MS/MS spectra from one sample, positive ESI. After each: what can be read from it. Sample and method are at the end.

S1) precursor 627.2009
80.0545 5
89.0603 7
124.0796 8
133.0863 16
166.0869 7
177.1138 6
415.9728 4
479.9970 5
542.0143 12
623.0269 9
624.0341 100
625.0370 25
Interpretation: Small ions: 166.0869 C9H12NO2+, 133.0863 C6H13O3+, 89.0603 C4H9O2+. Formula: undetermined. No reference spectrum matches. RT = 3.3 min

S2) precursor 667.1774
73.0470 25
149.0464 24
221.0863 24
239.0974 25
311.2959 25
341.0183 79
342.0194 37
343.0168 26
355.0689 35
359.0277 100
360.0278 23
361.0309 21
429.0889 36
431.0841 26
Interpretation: Likely siloxane background ion. RT = 8.2 min

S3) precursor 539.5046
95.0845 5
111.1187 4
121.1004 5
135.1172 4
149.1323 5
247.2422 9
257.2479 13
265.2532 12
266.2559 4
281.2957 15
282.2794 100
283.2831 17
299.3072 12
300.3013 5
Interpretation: The ion is C34H67O4+. A better scan would help confirm this. Some main peaks are unassigned, so the spectrum may be mixed. RT = 9.3 min

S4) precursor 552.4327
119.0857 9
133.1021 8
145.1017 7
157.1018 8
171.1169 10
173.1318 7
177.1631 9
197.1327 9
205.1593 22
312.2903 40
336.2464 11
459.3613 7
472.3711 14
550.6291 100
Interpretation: Small ions: 171.1169 C13H15+, 157.1018 C12H13+, 145.1017 C11H13+, 119.0857 C9H11+. Formula: undetermined. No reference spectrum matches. RT = 9.8 min

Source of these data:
Run details: blank injection
